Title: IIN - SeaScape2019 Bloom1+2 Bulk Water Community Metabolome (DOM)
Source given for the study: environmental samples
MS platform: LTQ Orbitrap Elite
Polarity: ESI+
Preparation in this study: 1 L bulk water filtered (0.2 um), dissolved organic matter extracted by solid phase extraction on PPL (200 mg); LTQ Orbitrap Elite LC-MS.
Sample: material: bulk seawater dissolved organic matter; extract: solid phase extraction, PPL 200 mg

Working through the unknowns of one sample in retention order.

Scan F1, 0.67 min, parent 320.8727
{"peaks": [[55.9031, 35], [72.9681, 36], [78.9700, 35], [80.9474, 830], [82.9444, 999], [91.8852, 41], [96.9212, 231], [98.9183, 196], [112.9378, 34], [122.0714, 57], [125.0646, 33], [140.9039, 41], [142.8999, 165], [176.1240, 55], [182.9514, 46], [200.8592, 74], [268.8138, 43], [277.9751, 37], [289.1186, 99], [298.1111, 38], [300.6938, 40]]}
Likely inorganic or metal-containing ion. Estimated probability 0.80.

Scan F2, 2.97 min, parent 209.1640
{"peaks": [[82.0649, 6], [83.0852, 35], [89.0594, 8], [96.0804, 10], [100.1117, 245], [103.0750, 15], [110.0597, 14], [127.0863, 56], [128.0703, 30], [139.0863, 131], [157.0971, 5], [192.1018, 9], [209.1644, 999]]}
Likely formula C12H20N2O ([M+H]+, ion C12H21N2O+). Estimated probability 0.90.
Annotated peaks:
  m/z 83.0852 C6H11+
  m/z 96.0804 C6H10N+
  m/z 100.1117 C6H14N+
  m/z 110.0597 C6H8NO+ (C6H13N lost)
  m/z 127.0863 C6H11N2O+ (C6H10 lost)
  m/z 139.0863 C7H11N2O+ (C5H10 lost)
  m/z 209.1644 precursor

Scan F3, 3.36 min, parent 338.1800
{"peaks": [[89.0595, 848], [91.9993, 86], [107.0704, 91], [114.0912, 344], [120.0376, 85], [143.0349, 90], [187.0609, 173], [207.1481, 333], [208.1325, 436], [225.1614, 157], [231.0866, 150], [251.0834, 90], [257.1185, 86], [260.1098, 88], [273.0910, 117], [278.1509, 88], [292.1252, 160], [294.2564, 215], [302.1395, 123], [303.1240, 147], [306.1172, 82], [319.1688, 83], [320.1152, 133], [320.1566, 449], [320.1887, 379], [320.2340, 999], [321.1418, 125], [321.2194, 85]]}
Fragments with one fitting formula: 114.0912 C6H12NO+, 107.0704 C4H11O3+, 89.0595 C4H9O2+. Often a marker: 89.0595 (polyethylene glycol unit); isomers are possible. Formula: undetermined. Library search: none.

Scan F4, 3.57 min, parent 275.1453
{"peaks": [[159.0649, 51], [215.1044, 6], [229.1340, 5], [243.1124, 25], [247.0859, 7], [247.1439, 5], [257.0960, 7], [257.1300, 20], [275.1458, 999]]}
Composition C11H24NaO6+; not identified further. Another ion of the same compound would help confirm this.

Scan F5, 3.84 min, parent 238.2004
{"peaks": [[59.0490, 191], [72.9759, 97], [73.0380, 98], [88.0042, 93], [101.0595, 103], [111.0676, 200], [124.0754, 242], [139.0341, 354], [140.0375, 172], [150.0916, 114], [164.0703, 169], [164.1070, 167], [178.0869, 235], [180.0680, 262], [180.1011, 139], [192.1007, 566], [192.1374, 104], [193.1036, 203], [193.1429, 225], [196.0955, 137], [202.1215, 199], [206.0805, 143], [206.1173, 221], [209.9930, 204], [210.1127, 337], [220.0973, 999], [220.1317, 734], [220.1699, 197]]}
Tentative composition C11H28NO4+. This spectrum alone may not be enough to confirm it.

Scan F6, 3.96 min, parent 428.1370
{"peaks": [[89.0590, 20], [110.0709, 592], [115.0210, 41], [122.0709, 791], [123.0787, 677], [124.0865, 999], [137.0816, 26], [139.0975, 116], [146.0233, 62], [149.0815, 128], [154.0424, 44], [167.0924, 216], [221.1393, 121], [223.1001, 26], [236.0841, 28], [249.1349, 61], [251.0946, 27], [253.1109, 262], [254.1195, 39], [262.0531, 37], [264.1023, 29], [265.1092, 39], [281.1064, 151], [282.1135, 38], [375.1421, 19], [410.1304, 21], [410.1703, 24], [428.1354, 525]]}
Formula candidates: C20H22N5O4S+ 0.60. The first would be C20H21N5O4S as [M+H]+. Assuming C20H22N5O4S+: main product ions: 281.1064 C12H17N4O2S+, 253.1109 C11H17N4OS+, 167.0924 C7H11N4O+, 154.0424 C6H8N3S+, 149.0815 C7H9N4+, 139.0975 C6H11N4+, 124.0865 C6H10N3+, 122.0709 C6H8N3+, 115.0210 C5H7OS+, 110.0709 C5H8N3+. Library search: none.

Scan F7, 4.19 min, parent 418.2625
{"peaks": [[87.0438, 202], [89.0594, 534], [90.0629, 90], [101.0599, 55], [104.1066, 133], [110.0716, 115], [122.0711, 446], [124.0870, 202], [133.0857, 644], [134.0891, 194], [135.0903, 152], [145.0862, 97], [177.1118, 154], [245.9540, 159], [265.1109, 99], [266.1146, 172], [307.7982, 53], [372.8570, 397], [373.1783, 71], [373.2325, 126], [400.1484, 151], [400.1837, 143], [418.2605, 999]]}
Fragments with one fitting formula: 133.0857 C6H13O3+, 122.0711 C6H8N3+, 104.1066 C5H14NO+, 101.0599 C5H9O2+, 89.0594 C4H9O2+, 87.0438 C4H7O2+. Often a marker: 133.0857 (polyethylene glycol unit), 104.1066 (choline), 89.0594 (polyethylene glycol unit); isomers are possible. Formula: undetermined. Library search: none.

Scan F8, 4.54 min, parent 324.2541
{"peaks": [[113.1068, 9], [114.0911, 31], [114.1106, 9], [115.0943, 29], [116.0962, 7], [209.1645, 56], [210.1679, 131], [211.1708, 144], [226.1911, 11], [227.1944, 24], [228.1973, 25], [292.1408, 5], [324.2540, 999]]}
Fragments with one fitting formula: 114.0911 C6H12NO+, 113.1068 C6H13N2+. Formula: undetermined. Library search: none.

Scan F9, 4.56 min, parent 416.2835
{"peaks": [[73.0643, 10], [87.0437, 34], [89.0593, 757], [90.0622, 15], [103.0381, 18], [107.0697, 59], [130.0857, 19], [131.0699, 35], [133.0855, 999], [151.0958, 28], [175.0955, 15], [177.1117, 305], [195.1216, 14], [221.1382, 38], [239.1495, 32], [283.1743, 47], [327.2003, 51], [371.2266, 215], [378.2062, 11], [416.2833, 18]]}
Likely formula C18H38O9 ([M+NH4]+, ion C18H42NO9+). Estimated probability 0.84.
Annotated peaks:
  m/z 89.0593 C4H9O2+
  m/z 107.0697 C4H11O3+
  m/z 133.0855 C6H13O3+
  m/z 177.1117 C8H17O4+
  m/z 283.1743 C12H27O7+
  m/z 327.2003 C14H31O8+ (C4H11NO lost)
  m/z 371.2266 C16H35O9+ (C2H7N lost)
  m/z 416.2833 precursor
Ranked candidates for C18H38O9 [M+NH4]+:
  3,6,9,12,15,18,21,24-octaoxahexacosan-1-ol, CCOCCOCCOCCOCCOCCOCCOCCOCCO: 0.41
  not listed: 0.59

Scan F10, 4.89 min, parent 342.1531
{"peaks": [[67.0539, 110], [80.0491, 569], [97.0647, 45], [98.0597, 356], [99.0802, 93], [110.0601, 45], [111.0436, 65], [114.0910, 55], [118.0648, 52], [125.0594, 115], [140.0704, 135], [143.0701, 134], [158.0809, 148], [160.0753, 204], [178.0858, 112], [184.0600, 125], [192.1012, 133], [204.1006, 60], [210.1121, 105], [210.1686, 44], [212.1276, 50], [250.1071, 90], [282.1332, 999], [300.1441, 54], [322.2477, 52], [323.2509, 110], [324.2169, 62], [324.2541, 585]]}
Likely formula C16H23NO7 ([M+H]+, ion C16H24NO7+). Estimated probability 0.81.
Annotated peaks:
  m/z 67.0539 C5H7+
  m/z 80.0491 C5H6N+
  m/z 97.0647 C6H9O+
  m/z 98.0597 C5H8NO+
  m/z 99.0802 C6H11O+
  m/z 110.0601 C6H8NO+
  m/z 111.0436 C6H7O2+
  m/z 114.0910 C6H12NO+
  m/z 118.0648 C8H8N+
  m/z 125.0594 C7H9O2+
  m/z 140.0704 C7H10NO2+
  m/z 143.0701 C7H11O3+
  m/z 158.0809 C7H12NO3+
  m/z 160.0753 C10H10NO+
  m/z 178.0858 C10H12NO2+
  m/z 184.0600 C8H10NO4+
  m/z 192.1012 C11H14NO2+
  m/z 204.1006 C12H14NO2+
  m/z 210.1121 C11H16NO3+
  m/z 212.1276 C11H18NO3+
  m/z 250.1071 C13H16NO4+ (C3H8O3 lost)
  m/z 282.1332 C14H20NO5+ (C2H4O2 lost)
  m/z 300.1441 C14H22NO6+ (C2H2O lost)

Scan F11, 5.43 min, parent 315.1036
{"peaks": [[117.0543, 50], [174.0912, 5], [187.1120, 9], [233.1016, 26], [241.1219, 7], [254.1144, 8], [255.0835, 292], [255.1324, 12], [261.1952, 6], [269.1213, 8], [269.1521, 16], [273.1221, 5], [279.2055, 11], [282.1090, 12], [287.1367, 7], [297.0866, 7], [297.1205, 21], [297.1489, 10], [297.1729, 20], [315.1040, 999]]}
Likely formula C12H20O8 ([M+Na]+, ion C12H20NaO8+). Another ion of the same compound would help confirm this. Estimated probability 0.76.
Annotated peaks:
  m/z 117.0543 C5H9O3+
  m/z 233.1016 C10H17O6+ (C2H3NaO2 lost)
  m/z 255.0835 C10H16NaO6+ (C2H4O2 lost)
  m/z 315.1040 precursor

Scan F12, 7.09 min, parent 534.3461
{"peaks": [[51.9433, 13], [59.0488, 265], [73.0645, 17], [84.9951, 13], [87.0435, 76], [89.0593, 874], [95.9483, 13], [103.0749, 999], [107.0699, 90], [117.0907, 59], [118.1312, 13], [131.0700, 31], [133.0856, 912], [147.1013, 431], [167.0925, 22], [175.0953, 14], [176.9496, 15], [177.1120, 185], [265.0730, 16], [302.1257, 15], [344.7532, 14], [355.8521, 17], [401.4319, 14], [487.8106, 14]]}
[M+NH4]+ of C23H48O12, probably COCCOCCOCCOCCOCCOCCOCCOCCOCCOCCOCCO. Estimated probability 0.72.
Annotated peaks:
  m/z 59.0488 C3H7O+
  m/z 87.0435 C4H7O2+
  m/z 89.0593 C4H9O2+
  m/z 103.0749 C5H11O2+ (*CCOCCOC)
  m/z 107.0699 C4H11O3+ (*OCCOCCO)
  m/z 117.0907 C6H13O2+
  m/z 133.0856 C6H13O3+
  m/z 147.1013 C7H15O3+ (*CCOCCOCCOC)
  m/z 177.1120 C8H17O4+
Ranked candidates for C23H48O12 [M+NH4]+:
  COCCOCCOCCOCCOCCOCCOCCOCCOCCOCCOCCO: 0.72
  not listed: 0.28

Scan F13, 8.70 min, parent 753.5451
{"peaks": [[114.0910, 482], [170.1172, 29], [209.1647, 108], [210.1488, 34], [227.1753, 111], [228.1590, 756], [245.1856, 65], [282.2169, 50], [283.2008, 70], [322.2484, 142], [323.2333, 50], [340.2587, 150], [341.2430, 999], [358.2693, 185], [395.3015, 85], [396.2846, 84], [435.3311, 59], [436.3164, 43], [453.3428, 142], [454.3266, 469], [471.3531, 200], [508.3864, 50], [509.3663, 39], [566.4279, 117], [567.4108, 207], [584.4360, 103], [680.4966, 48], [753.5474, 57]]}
Fragments with one fitting formula: 114.0910 C6H12NO+. Formula: undetermined. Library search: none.

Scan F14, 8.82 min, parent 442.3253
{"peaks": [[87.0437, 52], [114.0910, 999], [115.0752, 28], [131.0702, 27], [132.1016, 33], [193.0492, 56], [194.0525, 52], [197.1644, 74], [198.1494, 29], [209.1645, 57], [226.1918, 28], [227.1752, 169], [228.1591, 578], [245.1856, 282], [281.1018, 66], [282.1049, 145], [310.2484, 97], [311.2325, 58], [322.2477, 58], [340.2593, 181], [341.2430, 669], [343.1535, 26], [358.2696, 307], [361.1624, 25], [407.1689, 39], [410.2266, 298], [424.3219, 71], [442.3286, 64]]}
Likely formula C23H43N3O5 ([M+H]+, ion C23H44N3O5+). Estimated probability 0.79.
Annotated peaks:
  m/z 87.0437 C4H7O2+
  m/z 114.0910 C6H12NO+
  m/z 193.0492 C10H9O4+
  m/z 197.1644 C11H21N2O+
  m/z 209.1645 C12H21N2O+
  m/z 227.1752 C12H23N2O2+
  m/z 228.1591 C12H22NO3+
  m/z 245.1856 C12H25N2O3+
  m/z 310.2484 C17H32N3O2+
  m/z 311.2325 C17H31N2O3+
  m/z 322.2477 C18H32N3O2+
  m/z 340.2593 C18H34N3O3+
  m/z 341.2430 C18H33N2O4+
  m/z 358.2696 C18H36N3O4+ (C5H8O lost)
  m/z 442.3286 precursor

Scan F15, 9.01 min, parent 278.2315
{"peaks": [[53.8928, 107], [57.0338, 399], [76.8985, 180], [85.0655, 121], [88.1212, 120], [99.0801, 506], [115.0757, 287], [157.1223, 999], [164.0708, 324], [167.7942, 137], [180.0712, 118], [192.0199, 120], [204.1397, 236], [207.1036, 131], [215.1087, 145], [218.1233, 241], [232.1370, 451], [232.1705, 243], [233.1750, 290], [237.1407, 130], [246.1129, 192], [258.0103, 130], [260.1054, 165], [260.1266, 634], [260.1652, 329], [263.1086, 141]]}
Precursor loses C2H7N to 233.1750. Fragments with one fitting formula: 57.0338 C3H5O+. Formula: undetermined. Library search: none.
